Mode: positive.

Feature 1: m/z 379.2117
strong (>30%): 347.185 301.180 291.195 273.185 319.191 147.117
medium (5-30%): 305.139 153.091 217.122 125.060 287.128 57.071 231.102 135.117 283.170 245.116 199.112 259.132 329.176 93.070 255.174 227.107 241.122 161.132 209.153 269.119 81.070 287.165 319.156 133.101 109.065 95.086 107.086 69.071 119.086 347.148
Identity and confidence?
Likely formula C21H30O6 ([M+H]+, ion C21H31O6+). It comes off at 9.0 min.
Fragment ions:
- 57.071: C4H9+
- 69.071: C5H9+
- 81.070: C6H9+
- 93.070: C7H9+
- 95.086: C7H11+
- 107.086: C8H11+
- 109.065: C7H9O+
- 119.086: C9H11+
- 125.060: C7H9O2+
- 133.101: C10H13+
- 135.117: C10H15+
- 147.117: C11H15+
- 153.091: C9H13O2+
- 161.132: C12H17+
- 199.112: C14H15O+
- 209.153: C13H21O2+
- 217.122: C14H17O2+
- 231.102: C14H15O3+
- 255.174: C18H23O+
- 273.185: C18H25O2+
- 283.170: C19H23O2+ loss of C2H8O4
- 287.165: C18H23O3+ loss of C3H8O3
- 301.180: C19H25O3+ loss of C2H6O3
- 305.139: C17H21O5+ loss of C4H10O
- 319.156: C18H23O5+ loss of C3H8O
- 319.191: C19H27O4+ loss of C2H4O2
- 329.176: C20H25O4+ loss of CH6O2
- 347.185: C20H27O5+ loss of CH4O

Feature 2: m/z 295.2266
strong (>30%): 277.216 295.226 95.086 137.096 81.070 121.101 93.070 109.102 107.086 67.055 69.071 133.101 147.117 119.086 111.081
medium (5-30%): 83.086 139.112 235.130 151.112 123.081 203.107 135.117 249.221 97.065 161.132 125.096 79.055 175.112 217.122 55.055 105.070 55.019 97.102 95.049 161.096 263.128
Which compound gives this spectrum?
The ion is C18H31O3+. It comes off at 8.8 min.
Fragment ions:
- 55.019: C3H3O+
- 55.055: C4H7+
- 67.055: C5H7+
- 69.071: C5H9+
- 79.055: C6H7+
- 81.070: C6H9+
- 83.086: C6H11+
- 93.070: C7H9+
- 95.049: C6H7O+
- 95.086: C7H11+
- 97.065: C6H9O+
- 97.102: C7H13+
- 105.070: C8H9+
- 107.086: C8H11+
- 109.102: C8H13+
- 111.081: C7H11O+
- 119.086: C9H11+
- 121.101: C9H13+
- 123.081: C8H11O+
- 125.096: C8H13O+
- 133.101: C10H13+
- 135.117: C10H15+
- 137.096: C9H13O+
- 139.112: C9H15O+
- 147.117: C11H15+
- 151.112: C10H15O+
- 161.096: C11H13O+
- 161.132: C12H17+
- 295.226: C18H31O3+ precursor

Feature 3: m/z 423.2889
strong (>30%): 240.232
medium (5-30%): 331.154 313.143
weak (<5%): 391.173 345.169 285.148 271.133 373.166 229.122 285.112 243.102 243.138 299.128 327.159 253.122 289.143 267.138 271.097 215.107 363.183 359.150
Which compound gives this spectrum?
[M+H]+ of C20H42N2O5S; a weak lead is CCCCCCCCCCCC(=O)NCCC[N+](C)(C)CC(O)CS(=O)(=O)[O-] or something close to it. Likely class: Fatty Acyls. It comes off at 8.3 min.
Possible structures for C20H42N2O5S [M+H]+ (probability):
- 0.57 CCCCCCCCCCCC(=O)NCCC[N+](C)(C)CC(O)CS(=O)(=O)[O-]
- 0.43 not listed
Fragment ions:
- 240.232: C15H30NO+
- 285.148: C10H25N2O5S+

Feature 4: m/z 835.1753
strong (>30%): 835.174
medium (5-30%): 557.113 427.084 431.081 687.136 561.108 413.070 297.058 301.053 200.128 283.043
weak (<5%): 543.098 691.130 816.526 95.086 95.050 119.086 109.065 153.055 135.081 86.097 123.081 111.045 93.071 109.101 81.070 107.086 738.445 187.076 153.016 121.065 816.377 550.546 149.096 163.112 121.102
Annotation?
Fragments with one fitting formula: 163.112 C11H15O+, 153.055 C8H9O3+, 135.081 C9H11O+, 123.081 C8H11O+, 121.102 C9H13+, 121.065 C8H9O+, 119.086 C9H11+, 111.045 C6H7O2+, 109.101 C8H13+, 109.065 C7H9O+, 107.086 C8H11+, 95.086 C7H11+, 95.050 C6H7O+, 93.071 C7H9+, 86.097 C5H12N+, 81.070 C6H9+. No formula scored well. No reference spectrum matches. It comes off at 8.3 min.

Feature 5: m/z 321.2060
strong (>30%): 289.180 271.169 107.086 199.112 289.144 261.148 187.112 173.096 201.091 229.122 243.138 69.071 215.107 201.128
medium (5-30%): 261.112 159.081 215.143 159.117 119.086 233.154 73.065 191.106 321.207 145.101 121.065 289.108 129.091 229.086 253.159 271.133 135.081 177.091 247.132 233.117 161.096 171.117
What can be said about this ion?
Likely formula C19H28O4 ([M+H]+, ion C19H29O4+). It comes off at 8.4 min.
Fragment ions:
- 69.071: C5H9+
- 73.065: C4H9O+
- 107.086: C8H11+
- 119.086: C9H11+
- 121.065: C8H9O+
- 129.091: C7H13O2+
- 135.081: C9H11O+
- 145.101: C11H13+
- 159.081: C11H11O+
- 159.117: C12H15+
- 161.096: C11H13O+
- 171.117: C13H15+
- 173.096: C12H13O+
- 177.091: C11H13O2+
- 187.112: C13H15O+
- 191.106: C12H15O2+
- 201.128: C14H17O+
- 215.143: C15H19O+
- 233.117: C14H17O3+ loss of C5H12O
- 233.154: C15H21O2+ loss of C4H8O2
- 243.138: C16H19O2+ loss of C3H10O2
- 253.159: C18H21O+ loss of CH8O3
- 261.148: C16H21O3+ loss of C3H8O
- 289.180: C18H25O3+ loss of CH4O
- 321.207: C19H29O4+ precursor

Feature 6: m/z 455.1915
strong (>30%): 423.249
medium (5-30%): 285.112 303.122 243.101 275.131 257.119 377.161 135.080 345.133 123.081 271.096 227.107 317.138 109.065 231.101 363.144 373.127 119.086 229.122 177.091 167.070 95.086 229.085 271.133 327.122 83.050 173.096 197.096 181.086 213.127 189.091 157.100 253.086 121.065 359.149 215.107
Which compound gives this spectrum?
Best ion formula, uncertain: C22H31O10+. Some main peaks are unassigned, so the spectrum may be mixed. It comes off at 7.9 min.

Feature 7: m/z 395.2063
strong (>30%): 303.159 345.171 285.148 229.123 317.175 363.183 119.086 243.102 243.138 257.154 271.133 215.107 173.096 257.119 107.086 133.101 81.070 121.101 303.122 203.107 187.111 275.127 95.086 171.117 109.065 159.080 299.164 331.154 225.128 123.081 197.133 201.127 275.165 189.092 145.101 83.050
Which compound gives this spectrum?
Likely formula C21H30O7 ([M+H]+, ion C21H31O7+). It comes off at 8.9 min.
Fragment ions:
- 81.070: C6H9+
- 83.050: C5H7O+
- 95.086: C7H11+
- 107.086: C8H11+
- 109.065: C7H9O+
- 119.086: C9H11+
- 121.101: C9H13+
- 123.081: C8H11O+
- 133.101: C10H13+
- 145.101: C11H13+
- 159.080: C11H11O+
- 171.117: C13H15+
- 173.096: C12H13O+
- 187.111: C13H15O+
- 189.092: C12H13O2+
- 197.133: C15H17+
- 201.127: C14H17O+
- 203.107: C13H15O2+
- 215.107: C14H15O2+
- 229.123: C15H17O2+
- 243.138: C16H19O2+
- 257.154: C17H21O2+
- 275.165: C17H23O3+
- 285.148: C18H21O3+
- 299.164: C19H23O3+ loss of C2H8O4
- 303.159: C18H23O4+ loss of C3H8O3
- 317.175: C19H25O4+ loss of C2H6O3
- 331.154: C19H23O5+ loss of C2H8O2
- 345.171: C20H25O5+ loss of CH6O2

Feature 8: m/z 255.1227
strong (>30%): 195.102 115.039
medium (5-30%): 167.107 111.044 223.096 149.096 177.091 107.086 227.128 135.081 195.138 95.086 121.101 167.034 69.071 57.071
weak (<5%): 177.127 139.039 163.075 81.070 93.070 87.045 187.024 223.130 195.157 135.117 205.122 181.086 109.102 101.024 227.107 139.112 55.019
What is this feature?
Likely formula C13H18O5 ([M+H]+, ion C13H19O5+). It comes off at 8.6 min.
Fragment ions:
- 57.071: C4H9+
- 69.071: C5H9+
- 81.070: C6H9+
- 87.045: C4H7O2+
- 93.070: C7H9+
- 95.086: C7H11+
- 107.086: C8H11+
- 111.044: C6H7O2+
- 115.039: C5H7O3+
- 121.101: C9H13+
- 135.081: C9H11O+
- 139.039: C7H7O3+
- 149.096: C10H13O+
- 163.075: C10H11O2+ loss of C3H8O3
- 167.034: C8H7O4+ loss of C5H12O
- 167.107: C10H15O2+ loss of C3H4O3
- 177.091: C11H13O2+ loss of C2H6O3
- 177.127: C12H17O+ loss of CH2O4
- 195.102: C11H15O3+ loss of C2H4O2
- 227.128: C12H19O4+ loss of CO

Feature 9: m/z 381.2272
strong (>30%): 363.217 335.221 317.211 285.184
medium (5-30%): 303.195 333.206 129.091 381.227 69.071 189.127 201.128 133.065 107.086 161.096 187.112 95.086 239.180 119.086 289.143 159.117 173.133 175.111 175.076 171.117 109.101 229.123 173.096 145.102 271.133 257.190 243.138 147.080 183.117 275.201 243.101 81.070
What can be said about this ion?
Likely formula C21H32O6 ([M+H]+, ion C21H33O6+). It comes off at 8.4 min.
Fragment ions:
- 69.071: C5H9+
- 81.070: C6H9+
- 95.086: C7H11+
- 107.086: C8H11+
- 109.101: C8H13+
- 119.086: C9H11+
- 129.091: C7H13O2+
- 133.065: C9H9O+
- 145.102: C11H13+
- 147.080: C10H11O+
- 159.117: C12H15+
- 161.096: C11H13O+
- 171.117: C13H15+
- 173.096: C12H13O+
- 173.133: C13H17+
- 175.076: C11H11O2+
- 175.111: C12H15O+
- 183.117: C14H15+
- 187.112: C13H15O+
- 189.127: C13H17O+
- 201.128: C14H17O+
- 239.180: C18H23+
- 257.190: C18H25O+
- 275.201: C18H27O2+
- 333.206: C20H29O4+ loss of CH4O2
- 363.217: C21H31O5+ loss of H2O
- 381.227: C21H33O6+ precursor

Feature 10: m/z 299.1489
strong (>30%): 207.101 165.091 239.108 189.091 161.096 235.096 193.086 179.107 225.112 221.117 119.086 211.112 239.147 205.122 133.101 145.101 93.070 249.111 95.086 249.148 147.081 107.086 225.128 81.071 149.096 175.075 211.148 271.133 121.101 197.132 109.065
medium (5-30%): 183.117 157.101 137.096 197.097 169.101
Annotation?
Best ion formula, uncertain: C15H23O6+. It comes off at 8.4 min.
Fragment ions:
- 81.071: C6H9+
- 93.070: C7H9+
- 95.086: C7H11+
- 107.086: C8H11+
- 109.065: C7H9O+
- 119.086: C9H11+
- 121.101: C9H13+
- 133.101: C10H13+
- 137.096: C9H13O+
- 145.101: C11H13+
- 147.081: C10H11O+
- 149.096: C10H13O+
- 157.101: C12H13+
- 161.096: C11H13O+
- 165.091: C10H13O2+
- 169.101: C13H13+
- 179.107: C11H15O2+
- 183.117: C14H15+
- 189.091: C12H13O2+
- 193.086: C11H13O3+
- 197.097: C14H13O+
- 205.122: C13H17O2+ loss of C2H6O4
- 207.101: C12H15O3+ loss of C3H8O3
- 221.117: C13H17O3+ loss of C2H6O3

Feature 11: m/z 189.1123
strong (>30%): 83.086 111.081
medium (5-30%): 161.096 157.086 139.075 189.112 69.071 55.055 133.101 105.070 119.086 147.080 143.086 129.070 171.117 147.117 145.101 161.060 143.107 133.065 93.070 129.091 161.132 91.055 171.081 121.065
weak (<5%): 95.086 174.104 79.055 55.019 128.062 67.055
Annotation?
[M+H]+ of C9H16O4; a weak lead is Azelaic acid, O=C(O)CCCCCCCC(=O)O or something close to it. It comes off at 8.2 min.
Possible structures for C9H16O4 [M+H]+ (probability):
- 0.08 Suberic acid monomethyl ester, COC(=O)CCCCCCC(=O)O
- 0.04 Azelaic acid, O=C(O)CCCCCCCC(=O)O
- 0.88 not listed
Fragment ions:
- 55.055: C4H7+
- 69.071: C5H9+
- 83.086: C6H11+
- 91.055: C7H7+ loss of C2H10O4
- 93.070: C7H9+ loss of C2H8O4
- 95.086: C7H11+ loss of C2H6O4
- 105.070: C8H9+ loss of CH8O4
- 111.081: C7H11O+ loss of C2H6O3
- 121.065: C8H9O+ loss of CH8O3
- 129.091: C7H13O2+ loss of C2H4O2
- 139.075: C8H11O2+ loss of CH6O2
- 143.107: C8H15O2+ loss of CH2O2
- 157.086: C8H13O3+ loss of CH4O
- 189.112: C9H17O4+ precursor

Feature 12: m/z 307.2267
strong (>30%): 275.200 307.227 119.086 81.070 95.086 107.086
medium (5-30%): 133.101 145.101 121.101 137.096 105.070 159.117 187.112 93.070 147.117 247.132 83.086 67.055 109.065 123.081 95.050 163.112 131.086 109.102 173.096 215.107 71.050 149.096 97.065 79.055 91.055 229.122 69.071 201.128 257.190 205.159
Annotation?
The ion is C19H31O3+. It comes off at 8.4 min.
Fragment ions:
- 67.055: C5H7+
- 69.071: C5H9+
- 71.050: C4H7O+
- 79.055: C6H7+
- 81.070: C6H9+
- 83.086: C6H11+
- 91.055: C7H7+
- 93.070: C7H9+
- 95.050: C6H7O+
- 95.086: C7H11+
- 97.065: C6H9O+
- 105.070: C8H9+
- 107.086: C8H11+
- 109.065: C7H9O+
- 109.102: C8H13+
- 119.086: C9H11+
- 121.101: C9H13+
- 123.081: C8H11O+
- 131.086: C10H11+
- 133.101: C10H13+
- 137.096: C9H13O+
- 145.101: C11H13+
- 147.117: C11H15+
- 149.096: C10H13O+
- 159.117: C12H15+
- 163.112: C11H15O+
- 205.159: C14H21O+
- 257.190: C18H25O+ loss of CH6O2
- 307.227: C19H31O3+ precursor

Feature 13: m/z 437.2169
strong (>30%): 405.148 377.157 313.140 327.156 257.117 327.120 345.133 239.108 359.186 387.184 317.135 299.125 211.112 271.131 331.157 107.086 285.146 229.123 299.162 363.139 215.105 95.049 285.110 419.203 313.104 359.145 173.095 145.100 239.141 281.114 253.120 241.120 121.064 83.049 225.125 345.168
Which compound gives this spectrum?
Best ion formula, uncertain: C23H33O8+. It comes off at 8.4 min.

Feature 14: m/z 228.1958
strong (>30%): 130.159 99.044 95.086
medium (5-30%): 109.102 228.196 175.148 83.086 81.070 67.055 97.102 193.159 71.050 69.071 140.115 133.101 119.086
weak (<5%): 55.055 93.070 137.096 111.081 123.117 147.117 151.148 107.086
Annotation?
Likely formula C13H25NO2 ([M+H]+, ion C13H26NO2+). This scan alone may not settle the call. It comes off at 8.5 min.
Fragment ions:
- 55.055: C4H7+
- 67.055: C5H7+
- 69.071: C5H9+
- 71.050: C4H7O+
- 81.070: C6H9+
- 83.086: C6H11+
- 93.070: C7H9+
- 95.086: C7H11+
- 97.102: C7H13+
- 99.044: C5H7O2+
- 109.102: C8H13+
- 119.086: C9H11+
- 130.159: C8H20N+ loss of C5H6O2
- 133.101: C10H13+ loss of C3H13NO2
- 175.148: C13H19+ loss of 2 H2O + NH3
- 193.159: C13H21O+ loss of H2O + NH3
- 228.196: C13H26NO2+ precursor

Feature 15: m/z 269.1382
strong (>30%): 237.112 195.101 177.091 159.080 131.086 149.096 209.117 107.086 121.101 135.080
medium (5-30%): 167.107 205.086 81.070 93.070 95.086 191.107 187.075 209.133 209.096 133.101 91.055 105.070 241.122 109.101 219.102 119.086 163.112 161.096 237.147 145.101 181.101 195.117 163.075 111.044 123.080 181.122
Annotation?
Likely formula C14H20O5 ([M+H]+, ion C14H21O5+). It comes off at 8.8 min.
Fragment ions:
- 81.070: C6H9+
- 91.055: C7H7+
- 93.070: C7H9+
- 95.086: C7H11+
- 105.070: C8H9+
- 107.086: C8H11+
- 109.101: C8H13+
- 111.044: C6H7O2+
- 119.086: C9H11+
- 121.101: C9H13+
- 123.080: C8H11O+
- 131.086: C10H11+
- 133.101: C10H13+
- 135.080: C9H11O+
- 145.101: C11H13+
- 149.096: C10H13O+
- 159.080: C11H11O+
- 161.096: C11H13O+
- 163.075: C10H11O2+
- 163.112: C11H15O+
- 167.107: C10H15O2+
- 177.091: C11H13O2+ loss of C3H8O3
- 181.122: C11H17O2+ loss of C3H4O3
- 187.075: C12H11O2+ loss of C2H10O3
- 191.107: C12H15O2+ loss of C2H6O3
- 195.101: C11H15O3+ loss of C3H6O2
- 205.086: C12H13O3+ loss of C2H8O2
- 219.102: C13H15O3+ loss of CH6O2

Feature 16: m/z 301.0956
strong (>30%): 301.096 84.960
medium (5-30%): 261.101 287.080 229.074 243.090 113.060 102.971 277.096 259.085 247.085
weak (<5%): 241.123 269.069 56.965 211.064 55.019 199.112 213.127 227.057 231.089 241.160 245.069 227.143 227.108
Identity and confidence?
Likely calcium adduct ion: CaC12H21O6+. It comes off at 9.0 min.

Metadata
Source given for the study: environmental samples
Sample: extract: PPL solid-phase extraction; method: laboratory 7; material: algae extract 45% in marine DOM
Study: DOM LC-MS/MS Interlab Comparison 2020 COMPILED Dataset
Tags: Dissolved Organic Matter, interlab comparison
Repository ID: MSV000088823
